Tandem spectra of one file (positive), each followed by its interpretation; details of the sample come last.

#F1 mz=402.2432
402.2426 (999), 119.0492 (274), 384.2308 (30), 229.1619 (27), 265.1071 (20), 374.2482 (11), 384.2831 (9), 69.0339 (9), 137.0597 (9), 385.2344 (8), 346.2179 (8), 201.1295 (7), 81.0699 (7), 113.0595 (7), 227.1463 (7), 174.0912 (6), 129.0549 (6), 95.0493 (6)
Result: Losses from the precursor: H2O to 384.2308. Candidate ion formulas, none certain: C19H36N3O4S+ (83% of fragment height). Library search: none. tR 209 s.

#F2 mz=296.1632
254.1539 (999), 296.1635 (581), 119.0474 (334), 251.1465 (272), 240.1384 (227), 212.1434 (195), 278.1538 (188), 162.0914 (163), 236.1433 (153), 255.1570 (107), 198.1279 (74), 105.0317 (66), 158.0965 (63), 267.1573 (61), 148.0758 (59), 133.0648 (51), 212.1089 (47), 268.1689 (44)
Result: Ion C17H23NNaO2+, likely [M+Na]+ of C17H23NO2; structure open. This ion alone may not settle the call. tR 209 s.
Peak formulas, by exact mass: 105.0317: C5H6NaO+ (C12H17NO lost); 119.0474: C6H8NaO+ (C11H15NO lost); 133.0648: C9H9O+ (C8H14NNaO lost); 148.0758: C9H10NO+ (C8H13NaO lost); 158.0965: C11H12N+ (C6H11NaO2 lost); 162.0914: C10H12NO+ (C7H11NaO lost); 198.1279: C14H16N+ (C3H7NaO2 lost); 212.1089: C14H14NO+ (C3H9NaO lost); 212.1434: C15H18N+ (C2H5NaO2 lost); 236.1433: C17H18N+ (H5NaO2 lost); 240.1384: C16H18NO+ (CH5NaO lost); 254.1539: C17H20NO+ (H3NaO lost); 268.1689: C16H23NNaO+ (CO lost); 278.1538: C17H21NNaO+ (H2O lost); 296.1635: precursor

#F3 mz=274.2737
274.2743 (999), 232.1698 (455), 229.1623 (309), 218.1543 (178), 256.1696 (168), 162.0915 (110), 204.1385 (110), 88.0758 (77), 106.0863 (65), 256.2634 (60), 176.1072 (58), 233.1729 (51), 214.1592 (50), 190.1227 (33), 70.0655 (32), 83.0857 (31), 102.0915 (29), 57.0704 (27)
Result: Ion C16H36NO2+, likely [M+NH4]+ of C16H32O2; structure open. Some main peaks are unassigned, so the spectrum may be mixed. tR 209 s.

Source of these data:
Source given for the study: environmental samples
MS platform: Q Exactive
Preparation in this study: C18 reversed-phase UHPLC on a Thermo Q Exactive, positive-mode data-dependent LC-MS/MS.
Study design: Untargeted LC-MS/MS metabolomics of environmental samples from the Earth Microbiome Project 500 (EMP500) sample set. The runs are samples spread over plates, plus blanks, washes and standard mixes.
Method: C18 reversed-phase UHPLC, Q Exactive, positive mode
Study: EMP 500 Metabolomics
Tags: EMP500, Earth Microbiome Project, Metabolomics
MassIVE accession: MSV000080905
